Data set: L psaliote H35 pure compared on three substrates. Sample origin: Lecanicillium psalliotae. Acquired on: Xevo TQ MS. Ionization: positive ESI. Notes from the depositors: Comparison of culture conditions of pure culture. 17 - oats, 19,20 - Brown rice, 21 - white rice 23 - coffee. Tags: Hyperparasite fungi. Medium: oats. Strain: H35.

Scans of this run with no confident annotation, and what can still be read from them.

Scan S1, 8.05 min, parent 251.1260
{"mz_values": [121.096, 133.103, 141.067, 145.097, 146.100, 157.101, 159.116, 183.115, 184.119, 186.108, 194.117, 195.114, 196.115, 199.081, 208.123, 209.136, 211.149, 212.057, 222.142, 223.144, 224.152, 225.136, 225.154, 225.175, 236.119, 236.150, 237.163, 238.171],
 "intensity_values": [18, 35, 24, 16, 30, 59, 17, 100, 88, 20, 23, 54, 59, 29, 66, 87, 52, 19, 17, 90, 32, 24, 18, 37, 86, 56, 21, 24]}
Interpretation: Best ion formula, uncertain: C12H20NaO4+.

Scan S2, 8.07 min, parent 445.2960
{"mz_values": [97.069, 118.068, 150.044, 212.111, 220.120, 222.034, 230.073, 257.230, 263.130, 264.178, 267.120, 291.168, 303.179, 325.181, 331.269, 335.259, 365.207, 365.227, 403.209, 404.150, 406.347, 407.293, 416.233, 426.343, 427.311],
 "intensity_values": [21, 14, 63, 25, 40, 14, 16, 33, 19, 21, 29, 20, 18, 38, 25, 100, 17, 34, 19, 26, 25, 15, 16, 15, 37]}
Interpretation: Best ion formula, uncertain: C27H41O5+.

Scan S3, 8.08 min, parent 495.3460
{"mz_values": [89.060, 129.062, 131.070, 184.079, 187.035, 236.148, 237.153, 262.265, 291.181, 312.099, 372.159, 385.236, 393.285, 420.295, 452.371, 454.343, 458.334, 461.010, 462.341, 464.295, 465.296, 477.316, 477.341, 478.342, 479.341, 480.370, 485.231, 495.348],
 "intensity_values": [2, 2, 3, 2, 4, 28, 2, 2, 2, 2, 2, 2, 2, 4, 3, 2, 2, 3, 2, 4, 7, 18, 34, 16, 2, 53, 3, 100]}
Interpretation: Best ion formula, uncertain: C30H48NaO4+.

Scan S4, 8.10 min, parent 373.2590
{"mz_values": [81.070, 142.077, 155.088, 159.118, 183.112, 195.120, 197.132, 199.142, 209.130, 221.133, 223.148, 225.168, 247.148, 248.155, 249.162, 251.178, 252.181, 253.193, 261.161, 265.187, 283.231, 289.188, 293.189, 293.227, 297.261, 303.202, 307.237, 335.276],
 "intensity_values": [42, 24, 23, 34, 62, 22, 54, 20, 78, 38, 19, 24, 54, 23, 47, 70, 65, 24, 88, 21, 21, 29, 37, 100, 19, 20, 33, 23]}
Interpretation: Small ions: 81.070 C6H9+.

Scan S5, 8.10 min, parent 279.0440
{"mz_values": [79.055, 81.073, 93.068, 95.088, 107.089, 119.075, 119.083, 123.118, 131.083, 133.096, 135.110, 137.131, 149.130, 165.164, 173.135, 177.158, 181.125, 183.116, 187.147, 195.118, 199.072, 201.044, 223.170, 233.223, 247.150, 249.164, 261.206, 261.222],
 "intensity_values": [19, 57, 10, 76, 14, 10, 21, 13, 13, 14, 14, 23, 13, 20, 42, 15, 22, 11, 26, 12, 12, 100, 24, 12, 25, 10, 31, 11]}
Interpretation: Small ions: 79.055 C6H7+.

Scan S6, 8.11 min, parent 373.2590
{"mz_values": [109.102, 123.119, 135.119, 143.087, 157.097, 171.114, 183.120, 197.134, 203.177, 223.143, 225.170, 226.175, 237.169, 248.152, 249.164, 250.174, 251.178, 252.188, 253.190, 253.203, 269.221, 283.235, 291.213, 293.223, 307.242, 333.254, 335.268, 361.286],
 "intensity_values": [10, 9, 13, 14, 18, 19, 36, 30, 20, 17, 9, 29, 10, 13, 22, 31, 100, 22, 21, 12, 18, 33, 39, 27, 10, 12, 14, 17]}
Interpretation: Small ions: 157.097 C7H13N2O2+, 109.102 C8H13+.

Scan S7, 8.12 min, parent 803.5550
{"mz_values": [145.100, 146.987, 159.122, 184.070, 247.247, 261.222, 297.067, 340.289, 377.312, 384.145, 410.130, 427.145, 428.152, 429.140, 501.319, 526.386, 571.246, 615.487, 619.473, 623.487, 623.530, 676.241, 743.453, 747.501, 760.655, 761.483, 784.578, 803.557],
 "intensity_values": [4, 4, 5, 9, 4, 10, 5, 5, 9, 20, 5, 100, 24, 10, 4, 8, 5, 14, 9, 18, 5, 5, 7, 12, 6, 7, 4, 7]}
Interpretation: Best ion formula, uncertain: C42H80N2O10P+.

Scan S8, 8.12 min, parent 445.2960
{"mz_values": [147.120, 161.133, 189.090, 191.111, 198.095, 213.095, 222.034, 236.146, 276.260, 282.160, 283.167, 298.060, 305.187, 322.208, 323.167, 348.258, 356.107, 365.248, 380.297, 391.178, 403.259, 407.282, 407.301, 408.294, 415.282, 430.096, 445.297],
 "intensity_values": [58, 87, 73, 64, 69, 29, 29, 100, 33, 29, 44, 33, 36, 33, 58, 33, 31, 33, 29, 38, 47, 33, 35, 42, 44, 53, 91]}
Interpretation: Best ion formula, uncertain: C27H41O5+.
